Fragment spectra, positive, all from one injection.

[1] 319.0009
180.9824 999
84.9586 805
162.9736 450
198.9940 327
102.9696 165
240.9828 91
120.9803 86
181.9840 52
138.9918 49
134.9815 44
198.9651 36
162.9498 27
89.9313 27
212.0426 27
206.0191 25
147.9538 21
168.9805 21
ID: Likely inorganic or metal-containing ion. RT 482 s.

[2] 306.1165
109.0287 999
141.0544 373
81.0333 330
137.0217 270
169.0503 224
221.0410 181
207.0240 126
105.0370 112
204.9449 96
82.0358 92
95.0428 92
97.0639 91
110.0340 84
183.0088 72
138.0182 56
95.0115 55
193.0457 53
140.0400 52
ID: C12H20NO8+; most likely C12H16O8 as [M+NH4]+. No structure assigned. RT 93 s.
Possible structures for C12H16O8 [M+NH4]+ (probability): C=C(OC1C=C(C(=O)OC)C(O)C(O)C1O)C(=O)OC 0.10; not listed 0.90
Peak assignments: 81.0333 = C5H5O+; 95.0115 = C5H3O2+; 97.0639 = C6H9O+; 109.0287 = C6H5O2+; 137.0217 = C7H5O3+; 141.0544 = C7H9O3+; 169.0503 = C8H9O4+

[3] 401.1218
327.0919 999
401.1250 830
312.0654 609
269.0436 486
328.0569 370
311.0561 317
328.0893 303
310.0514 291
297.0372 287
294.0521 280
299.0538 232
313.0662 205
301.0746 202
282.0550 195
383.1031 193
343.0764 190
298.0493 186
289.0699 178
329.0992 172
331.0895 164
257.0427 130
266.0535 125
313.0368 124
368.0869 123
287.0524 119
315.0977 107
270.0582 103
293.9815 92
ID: C21H21O8+; most likely C21H20O8 as [M+H]+. No structure assigned. RT 204 s.
Peak assignments: 257.0427 = C14H9O5+; 269.0436 = C15H9O5+; 287.0524 = C15H11O6+; 289.0699 = C15H13O6+; 297.0372 = C16H9O6+; 299.0538 = C16H11O6+; 311.0561 = C17H11O6+ loss of C4H10O2; 313.0368 = C16H9O7+ loss of C5H12O; 401.1250 = C21H21O8+ (precursor)

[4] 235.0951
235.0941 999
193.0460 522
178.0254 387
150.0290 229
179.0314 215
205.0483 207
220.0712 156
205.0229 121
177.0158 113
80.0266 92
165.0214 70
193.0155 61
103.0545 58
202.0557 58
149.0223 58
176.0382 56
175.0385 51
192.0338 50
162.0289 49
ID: Best ion formula, uncertain: C13H15O4+. RT 178 s.

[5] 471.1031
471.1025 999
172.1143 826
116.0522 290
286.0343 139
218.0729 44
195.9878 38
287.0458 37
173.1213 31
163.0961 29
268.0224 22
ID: Probably not a sample metabolite as such: aluminium adduct ion, AlC17H25O12Na+. RT 422 s.

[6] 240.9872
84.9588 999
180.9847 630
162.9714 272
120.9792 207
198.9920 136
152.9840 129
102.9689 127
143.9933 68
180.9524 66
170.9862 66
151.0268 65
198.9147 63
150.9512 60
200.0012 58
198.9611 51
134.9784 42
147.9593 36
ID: Likely inorganic or metal-containing ion. RT 474 s.

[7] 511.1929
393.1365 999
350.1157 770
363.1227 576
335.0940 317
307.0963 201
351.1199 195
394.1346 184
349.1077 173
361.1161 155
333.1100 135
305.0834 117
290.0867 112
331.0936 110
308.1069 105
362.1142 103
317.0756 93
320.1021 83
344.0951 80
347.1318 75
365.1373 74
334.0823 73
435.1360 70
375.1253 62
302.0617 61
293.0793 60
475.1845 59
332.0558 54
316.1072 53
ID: Best ion formula, uncertain: C28H31O9+. Likely class: Naphthopyrans. RT 196 s.
Possible structures for C28H30O9 [M+H]+ (probability): CCc1cc(OC)c2c(c1)c(=O)oc1c2cc(OC)c2c(O)ccc(C3OC(C)C(O)C(C)(O)C3O)c21 0.40; not listed 0.60
Peak assignments: 293.0793 = C18H13O4+; 307.0963 = C19H15O4+; 331.0936 = C21H15O4+; 333.1100 = C21H17O4+; 335.0940 = C20H15O5+; 349.1077 = C21H17O5+; 363.1227 = C22H19O5+; 365.1373 = C22H21O5+; 375.1253 = C23H19O5+; 393.1365 = C23H21O6+

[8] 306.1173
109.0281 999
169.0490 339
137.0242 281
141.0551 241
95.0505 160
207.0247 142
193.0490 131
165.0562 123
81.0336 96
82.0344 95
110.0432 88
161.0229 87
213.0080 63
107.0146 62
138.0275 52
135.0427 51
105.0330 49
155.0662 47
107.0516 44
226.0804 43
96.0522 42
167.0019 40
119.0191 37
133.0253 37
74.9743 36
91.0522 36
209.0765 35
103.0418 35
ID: Best ion formula, uncertain: C12H20NO8+. RT 107 s.
Peak assignments: 81.0336 = C5H5O+; 95.0505 = C6H7O+; 105.0330 = C7H5O+; 109.0281 = C6H5O2+; 110.0432 = C2H8NO4+; 135.0427 = C8H7O2+; 137.0242 = C7H5O3+; 141.0551 = C7H9O3+; 161.0229 = C9H5O3+; 165.0562 = C9H9O3+; 169.0490 = C8H9O4+; 193.0490 = C10H9O4+

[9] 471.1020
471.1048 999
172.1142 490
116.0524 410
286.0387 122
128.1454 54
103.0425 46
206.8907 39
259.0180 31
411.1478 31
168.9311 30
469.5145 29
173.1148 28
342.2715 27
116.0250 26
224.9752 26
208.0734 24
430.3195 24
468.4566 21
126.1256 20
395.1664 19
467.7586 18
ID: Probably not a sample metabolite as such: aluminium adduct ion, AlC17H25O12Na+. RT 350 s.

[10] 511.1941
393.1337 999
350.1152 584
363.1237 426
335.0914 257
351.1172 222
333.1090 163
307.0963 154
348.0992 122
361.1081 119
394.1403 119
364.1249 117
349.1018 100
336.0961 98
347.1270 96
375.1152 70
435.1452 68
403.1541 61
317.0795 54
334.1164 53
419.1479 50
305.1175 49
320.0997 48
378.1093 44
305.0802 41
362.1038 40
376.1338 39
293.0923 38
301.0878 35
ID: C28H31O9+; most likely C28H30O9 as [M+H]+. No structure assigned. Likely class: Naphthopyrans. RT 195 s.
Possible structures for C28H30O9 [M+H]+ (probability): CCc1cc(OC)c2c(c1)c(=O)oc1c2cc(OC)c2c(O)ccc(C3OC(C)C(O)C(C)(O)C3O)c21 0.31; COc1cc2c(oc(=O)c3cc(C(C)C)cc(OC)c32)c2c(C3OC(C(C)O)C(O)C3O)ccc(O)c12 0.03; not listed 0.66
Peak assignments: 305.0802 = C19H13O4+; 305.1175 = C20H17O3+; 307.0963 = C19H15O4+; 317.0795 = C20H13O4+; 333.1090 = C21H17O4+; 335.0914 = C20H15O5+; 347.1270 = C22H19O4+; 361.1081 = C22H17O5+; 363.1237 = C22H19O5+; 393.1337 = C23H21O6+; 403.1541 = C25H23O5+; 419.1479 = C25H23O6+ loss of C3H8O3; 435.1452 = C25H23O7+ loss of C3H8O2

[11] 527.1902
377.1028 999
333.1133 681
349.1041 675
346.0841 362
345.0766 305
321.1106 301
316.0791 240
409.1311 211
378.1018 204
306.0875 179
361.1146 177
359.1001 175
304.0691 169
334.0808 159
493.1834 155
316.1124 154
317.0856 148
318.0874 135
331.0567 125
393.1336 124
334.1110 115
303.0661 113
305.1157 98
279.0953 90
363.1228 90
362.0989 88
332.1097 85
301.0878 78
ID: Best ion formula, uncertain: C28H31O10+. Another ion of the same compound would help confirm this. RT 192 s.
Peak assignments: 301.0878 = C20H13O3+; 303.0661 = C19H11O4+; 305.1157 = C20H17O3+; 317.0856 = C13H17O9+; 321.1106 = C20H17O4+; 333.1133 = C21H17O4+; 349.1041 = C21H17O5+; 359.1001 = C15H19O10+; 361.1146 = C15H21O10+; 363.1228 = C22H19O5+; 377.1028 = C22H17O6+; 393.1336 = C23H21O6+; 409.1311 = C23H21O7+

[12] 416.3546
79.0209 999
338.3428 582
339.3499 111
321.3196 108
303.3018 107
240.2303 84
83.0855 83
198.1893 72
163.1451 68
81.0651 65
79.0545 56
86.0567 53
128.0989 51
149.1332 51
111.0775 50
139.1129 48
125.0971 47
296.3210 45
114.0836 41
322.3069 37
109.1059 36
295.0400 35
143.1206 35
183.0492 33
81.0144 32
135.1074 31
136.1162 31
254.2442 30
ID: Best ion formula, uncertain: C27H46NO2+. Much of the strong signal is not assigned to this ion. RT 316 s.

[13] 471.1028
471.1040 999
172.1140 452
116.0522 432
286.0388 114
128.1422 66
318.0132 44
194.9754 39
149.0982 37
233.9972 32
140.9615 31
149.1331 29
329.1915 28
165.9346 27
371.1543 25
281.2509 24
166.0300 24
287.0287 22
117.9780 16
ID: Probably not a sample metabolite as such: aluminium adduct ion, AlC17H25O12Na+. RT 368 s.

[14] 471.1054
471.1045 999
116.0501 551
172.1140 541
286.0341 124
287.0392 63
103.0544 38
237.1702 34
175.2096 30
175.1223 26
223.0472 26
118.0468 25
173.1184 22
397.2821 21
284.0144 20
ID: Probably not a sample metabolite as such: aluminium adduct ion, AlC17H25O12Na+. RT 333 s.

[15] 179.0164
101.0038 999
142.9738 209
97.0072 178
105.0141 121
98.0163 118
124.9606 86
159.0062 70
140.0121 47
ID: Best ion formula, uncertain: C4H12NaO2S2+. This scan alone may not settle the call. RT 53 s.
Peak assignments: 101.0038 = C2H6NaOS+ loss of C2H6OS

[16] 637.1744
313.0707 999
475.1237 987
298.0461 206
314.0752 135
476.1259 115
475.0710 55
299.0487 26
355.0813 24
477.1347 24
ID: [M+H]+ of C29H32O16; a weak lead is Germanasim E, COc1c2c(cc3occ(-c4ccc(OC5OC(COC6OC(CO)C(O)C(O)C6O)C(O)C(O)C5O)cc4)c(=O)c13)OCO2 or something close to it. Likely class: Isoflavonoids. RT 136 s.
Possible structures for C29H32O16 [M+H]+ (probability): Germanasim E, COc1c2c(cc3occ(-c4ccc(OC5OC(COC6OC(CO)C(O)C(O)C6O)C(O)C(O)C5O)cc4)c(=O)c13)OCO2 0.53; not listed 0.47
Peak assignments: 313.0707 = C17H13O6+; 475.0710 = C18H19O15+; 475.1237 = C23H23O11+

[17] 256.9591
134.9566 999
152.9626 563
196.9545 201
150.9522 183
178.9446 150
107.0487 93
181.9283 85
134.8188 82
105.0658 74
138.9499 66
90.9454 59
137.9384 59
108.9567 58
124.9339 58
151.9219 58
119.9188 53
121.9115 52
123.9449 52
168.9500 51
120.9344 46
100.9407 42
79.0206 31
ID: Likely inorganic or metal-containing ion. RT 480 s.

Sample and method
Acquired on: Maxis II HD Bruker q-TOF
Run type: standard
Material: (2R)-5-methoxy-2-methyl-2,3,8,9-tetrahydrofuro[2,3-h]chromen-4-one
Study: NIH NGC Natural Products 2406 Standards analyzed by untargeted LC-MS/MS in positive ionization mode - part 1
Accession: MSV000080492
